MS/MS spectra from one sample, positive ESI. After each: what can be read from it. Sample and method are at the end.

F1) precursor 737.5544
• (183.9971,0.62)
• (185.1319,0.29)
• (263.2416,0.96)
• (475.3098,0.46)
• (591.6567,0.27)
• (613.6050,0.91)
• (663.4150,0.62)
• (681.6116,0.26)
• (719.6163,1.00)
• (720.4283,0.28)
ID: Tentative composition C42H78N2O6P+. This scan alone may not settle the call. Observed at 64.2 min.

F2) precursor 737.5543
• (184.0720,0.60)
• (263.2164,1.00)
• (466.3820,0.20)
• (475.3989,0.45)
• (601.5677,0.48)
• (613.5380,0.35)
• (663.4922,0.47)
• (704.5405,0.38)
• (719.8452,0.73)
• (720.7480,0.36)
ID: Tentative composition C42H78N2O6P+. This scan alone may not settle the call. Observed at 66.5 min.

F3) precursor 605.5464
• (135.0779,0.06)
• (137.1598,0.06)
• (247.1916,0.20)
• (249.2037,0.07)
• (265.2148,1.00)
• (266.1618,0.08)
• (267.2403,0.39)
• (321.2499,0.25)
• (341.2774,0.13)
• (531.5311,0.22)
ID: Composition C39H73O4+; not identified further. This scan alone may not settle the call. Observed at 65.7 min.

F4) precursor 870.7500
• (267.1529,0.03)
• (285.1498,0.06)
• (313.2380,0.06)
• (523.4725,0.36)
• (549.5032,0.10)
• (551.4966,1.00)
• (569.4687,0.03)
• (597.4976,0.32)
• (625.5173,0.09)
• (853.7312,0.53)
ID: Tentative composition C55H100NO6+. Observed at 66.6 min.

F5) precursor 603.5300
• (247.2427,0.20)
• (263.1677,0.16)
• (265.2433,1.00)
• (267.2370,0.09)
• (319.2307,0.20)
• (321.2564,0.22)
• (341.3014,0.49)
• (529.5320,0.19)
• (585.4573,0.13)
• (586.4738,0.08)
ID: Composition C39H71O4+; not identified further. This scan alone may not settle the call. Observed at 65.0 min.

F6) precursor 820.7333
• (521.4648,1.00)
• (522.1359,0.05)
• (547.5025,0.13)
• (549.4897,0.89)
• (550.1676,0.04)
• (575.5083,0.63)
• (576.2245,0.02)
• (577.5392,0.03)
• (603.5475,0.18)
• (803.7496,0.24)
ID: Composition C51H98NO6+; not identified further. Observed at 66.0 min.

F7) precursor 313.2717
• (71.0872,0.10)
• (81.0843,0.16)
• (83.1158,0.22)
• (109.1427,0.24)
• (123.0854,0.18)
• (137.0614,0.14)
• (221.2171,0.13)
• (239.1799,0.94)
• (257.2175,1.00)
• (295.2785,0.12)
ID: Tentative composition C19H37O3+. This scan alone may not settle the call. Some main peaks are unassigned, so the spectrum may be mixed. Observed at 64.2 min.

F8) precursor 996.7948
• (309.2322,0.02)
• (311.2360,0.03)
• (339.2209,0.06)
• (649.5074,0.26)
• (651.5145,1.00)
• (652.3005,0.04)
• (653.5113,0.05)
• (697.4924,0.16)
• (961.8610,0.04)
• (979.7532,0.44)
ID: Tentative composition C65H106NO6+. This scan alone may not settle the call. Observed at 65.3 min.

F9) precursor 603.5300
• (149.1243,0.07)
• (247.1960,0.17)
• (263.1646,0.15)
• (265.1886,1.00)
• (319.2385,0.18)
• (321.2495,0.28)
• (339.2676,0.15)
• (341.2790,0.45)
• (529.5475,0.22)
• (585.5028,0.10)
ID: Tentative composition C39H71O4+. This scan alone may not settle the call. Some main peaks are unassigned, so the spectrum may be mixed. Observed at 66.2 min.

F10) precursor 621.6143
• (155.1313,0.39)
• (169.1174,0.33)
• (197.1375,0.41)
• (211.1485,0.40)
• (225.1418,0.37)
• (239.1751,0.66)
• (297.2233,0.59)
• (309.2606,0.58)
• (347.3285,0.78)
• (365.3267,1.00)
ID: Tentative composition C41H81O3+. This scan alone may not settle the call. Some main peaks are unassigned, so the spectrum may be mixed. Observed at 64.7 min.

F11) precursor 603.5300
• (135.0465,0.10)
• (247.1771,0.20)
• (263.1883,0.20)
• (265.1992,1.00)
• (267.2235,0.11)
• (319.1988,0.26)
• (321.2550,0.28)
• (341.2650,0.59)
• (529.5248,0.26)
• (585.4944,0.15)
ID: Composition C39H71O4+; not identified further. This scan alone may not settle the call. Some main peaks are unassigned, so the spectrum may be mixed. Observed at 63.9 min.

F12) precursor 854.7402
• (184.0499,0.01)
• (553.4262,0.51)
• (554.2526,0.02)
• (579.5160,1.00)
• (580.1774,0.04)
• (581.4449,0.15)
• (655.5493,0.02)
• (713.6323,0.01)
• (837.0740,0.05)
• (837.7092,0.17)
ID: Composition C51H100NO8+; not identified further. This scan alone may not settle the call. Observed at 64.0 min.

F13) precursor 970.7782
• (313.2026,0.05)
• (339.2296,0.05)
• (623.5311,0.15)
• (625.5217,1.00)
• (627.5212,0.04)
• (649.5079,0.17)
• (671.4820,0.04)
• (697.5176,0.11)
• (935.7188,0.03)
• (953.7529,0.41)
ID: Tentative composition C63H104NO6+. This scan alone may not settle the call. Observed at 65.1 min.

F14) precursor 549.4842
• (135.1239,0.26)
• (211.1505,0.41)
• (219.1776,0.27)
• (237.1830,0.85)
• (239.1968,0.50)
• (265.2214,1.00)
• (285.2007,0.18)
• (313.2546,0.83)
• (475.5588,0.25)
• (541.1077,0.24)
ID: Tentative composition C35H65O4+. Observed at 66.3 min.

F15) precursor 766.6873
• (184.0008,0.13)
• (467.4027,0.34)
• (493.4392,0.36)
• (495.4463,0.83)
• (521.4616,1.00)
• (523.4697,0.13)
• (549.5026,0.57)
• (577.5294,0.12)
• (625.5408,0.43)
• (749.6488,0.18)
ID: Tentative composition C47H92NO6+. Observed at 64.5 min.

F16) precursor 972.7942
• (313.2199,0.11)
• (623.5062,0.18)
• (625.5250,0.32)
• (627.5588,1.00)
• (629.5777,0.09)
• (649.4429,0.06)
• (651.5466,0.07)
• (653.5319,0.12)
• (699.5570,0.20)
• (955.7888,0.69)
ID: Tentative composition C63H106NO6+. This scan alone may not settle the call. Observed at 66.5 min.

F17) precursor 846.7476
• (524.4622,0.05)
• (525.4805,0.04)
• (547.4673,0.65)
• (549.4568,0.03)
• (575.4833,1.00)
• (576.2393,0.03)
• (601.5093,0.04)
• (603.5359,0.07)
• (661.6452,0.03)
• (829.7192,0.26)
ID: Composition C53H100NO6+; not identified further. This scan alone may not settle the call. Some main peaks are unassigned, so the spectrum may be mixed. Observed at 66.0 min.

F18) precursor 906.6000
• (184.0571,0.05)
• (293.2697,0.04)
• (311.2524,0.08)
• (561.4997,1.00)
• (607.5311,0.10)
• (635.5688,0.08) C37H80O5P+
• (646.5610,0.09)
• (821.6589,0.06)
• (847.6804,0.17)
• (889.7548,0.33)
ID: Tentative composition C47H89NO13P+. (p = 0.60). Observed at 64.8 min.

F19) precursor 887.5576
• (282.9599,0.56)
• (341.2605,0.05)
• (343.2792,0.03)
• (603.4471,0.03)
• (605.5521,0.27)
• (627.5176,1.00) C37H71O7+
• (628.3981,0.03)
• (645.5249,0.03)
• (869.5295,0.05)
• (870.7696,0.06)
ID: C45H85NaO13P+; most likely C45H85O13P as [M+Na]+. No structure assigned. Class: Glycerophospholipids. This scan alone may not settle the call. (p = 0.93). Observed at 65.7 min.

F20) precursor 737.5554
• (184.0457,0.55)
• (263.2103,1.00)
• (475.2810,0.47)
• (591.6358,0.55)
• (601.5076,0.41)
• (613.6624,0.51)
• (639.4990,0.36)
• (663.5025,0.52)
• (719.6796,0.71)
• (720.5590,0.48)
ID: Tentative composition C42H78N2O6P+. This scan alone may not settle the call. Observed at 65.4 min.

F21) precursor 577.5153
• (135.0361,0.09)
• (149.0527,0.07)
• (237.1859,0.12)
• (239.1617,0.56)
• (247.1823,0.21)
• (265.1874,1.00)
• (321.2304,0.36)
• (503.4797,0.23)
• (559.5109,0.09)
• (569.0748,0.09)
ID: Tentative composition C37H69O4+. Observed at 64.6 min.

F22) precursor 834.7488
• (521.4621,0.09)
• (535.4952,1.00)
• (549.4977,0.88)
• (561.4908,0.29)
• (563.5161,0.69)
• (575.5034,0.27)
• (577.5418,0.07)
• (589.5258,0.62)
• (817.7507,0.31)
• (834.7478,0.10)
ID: Tentative composition C52H100NO6+. Observed at 66.8 min.

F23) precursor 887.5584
• (282.9596,0.57)
• (341.2740,0.05)
• (605.5619,0.29)
• (627.5543,1.00) C38H75O6+
• (645.5667,0.04)
• (869.8149,0.06)
ID: C45H85NaO13P+; most likely C45H85O13P as [M+Na]+. No structure assigned. Class: Glycerophospholipids. This scan alone may not settle the call. (p = 0.85). Observed at 64.8 min.

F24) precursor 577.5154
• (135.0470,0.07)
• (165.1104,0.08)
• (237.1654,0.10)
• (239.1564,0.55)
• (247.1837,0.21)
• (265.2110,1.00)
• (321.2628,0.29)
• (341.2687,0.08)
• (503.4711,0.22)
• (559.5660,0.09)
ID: Tentative composition C37H69O4+. Observed at 65.7 min.

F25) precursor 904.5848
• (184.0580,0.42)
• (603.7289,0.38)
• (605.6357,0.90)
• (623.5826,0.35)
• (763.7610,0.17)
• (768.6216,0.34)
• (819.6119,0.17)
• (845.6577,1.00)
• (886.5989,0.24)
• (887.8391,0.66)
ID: Tentative composition C47H87NO13P+. Observed at 63.8 min.

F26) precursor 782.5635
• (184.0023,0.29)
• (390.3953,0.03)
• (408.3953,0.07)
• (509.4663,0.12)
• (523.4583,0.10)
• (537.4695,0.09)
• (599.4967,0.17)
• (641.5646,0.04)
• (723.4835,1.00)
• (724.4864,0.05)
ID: Tentative composition C42H82NNaO8P+. This scan alone may not settle the call. Observed at 64.5 min.

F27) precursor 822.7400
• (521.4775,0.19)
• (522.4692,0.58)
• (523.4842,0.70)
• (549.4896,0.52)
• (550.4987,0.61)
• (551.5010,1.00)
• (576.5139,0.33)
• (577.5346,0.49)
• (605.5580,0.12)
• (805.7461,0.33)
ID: Tentative composition C51H98NO6+. What was isolated is the M+2 isotope of that ion. Observed at 66.0 min.

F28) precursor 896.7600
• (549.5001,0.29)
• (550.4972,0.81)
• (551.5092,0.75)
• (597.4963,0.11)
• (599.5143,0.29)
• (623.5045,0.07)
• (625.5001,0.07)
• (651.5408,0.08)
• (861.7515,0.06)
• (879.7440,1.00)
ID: Tentative composition C57H100NO6+. What was isolated is the M+2 isotope of that ion. Observed at 65.3 min.

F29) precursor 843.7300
• (184.0149,1.00) C7H7NO3P+
• (459.3373,0.14)
• (505.2494,0.30)
• (506.2729,0.08)
• (658.5981,0.09)
• (729.6036,0.08)
• (785.6261,0.08)
• (825.6696,0.38)
• (826.6543,0.28)
• (843.7238,0.11) C49H100N2O6P+ precursor
ID: Tentatively the lipid SM 44:1;O2 (C49H99N2O6P, [M+H]+). This scan alone may not settle the call. (p = 0.66). Observed at 63.9 min.

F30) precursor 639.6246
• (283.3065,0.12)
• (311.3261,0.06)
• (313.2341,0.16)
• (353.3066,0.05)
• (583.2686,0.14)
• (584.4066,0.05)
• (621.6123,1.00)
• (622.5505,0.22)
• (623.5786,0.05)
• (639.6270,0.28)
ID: Tentative composition C41H83O4+. Observed at 64.6 min.

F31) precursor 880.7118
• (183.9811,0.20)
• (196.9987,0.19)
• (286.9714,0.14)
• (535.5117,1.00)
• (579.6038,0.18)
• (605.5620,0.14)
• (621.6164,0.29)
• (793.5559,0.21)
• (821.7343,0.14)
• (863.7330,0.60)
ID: Tentative composition C52H99NO7P+. This scan alone may not settle the call. Observed at 64.8 min.

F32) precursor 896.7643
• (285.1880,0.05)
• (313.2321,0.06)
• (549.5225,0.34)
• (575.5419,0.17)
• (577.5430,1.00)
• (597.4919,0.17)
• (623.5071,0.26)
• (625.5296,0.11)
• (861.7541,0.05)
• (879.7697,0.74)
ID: Composition C57H102NO6+; not identified further. Observed at 66.4 min.

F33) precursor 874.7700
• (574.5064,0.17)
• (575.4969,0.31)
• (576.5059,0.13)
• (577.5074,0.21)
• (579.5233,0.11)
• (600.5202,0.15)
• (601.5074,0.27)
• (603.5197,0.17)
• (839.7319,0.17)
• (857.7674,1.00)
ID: Tentative composition C55H102NO6+. What was isolated is the M+2 isotope of that ion. Observed at 66.7 min.

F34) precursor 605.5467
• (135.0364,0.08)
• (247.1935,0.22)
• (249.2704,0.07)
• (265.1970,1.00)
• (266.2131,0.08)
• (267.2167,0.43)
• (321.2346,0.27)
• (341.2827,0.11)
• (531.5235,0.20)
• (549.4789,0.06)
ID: Tentative composition C39H73O4+. This scan alone may not settle the call. Observed at 64.6 min.

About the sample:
Organism: Homo sapiens
MS platform: LTQ Orbitrap Velos
Preparation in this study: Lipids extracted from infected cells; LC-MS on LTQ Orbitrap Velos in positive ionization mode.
Run details: time: 0 h post-infection; method: lipidomics, positive ionization, LTQ Orbitrap Velos; dose: MOI 5; strain: 2B4; treatment: icSARS-CoV infection; material: cells
Dataset: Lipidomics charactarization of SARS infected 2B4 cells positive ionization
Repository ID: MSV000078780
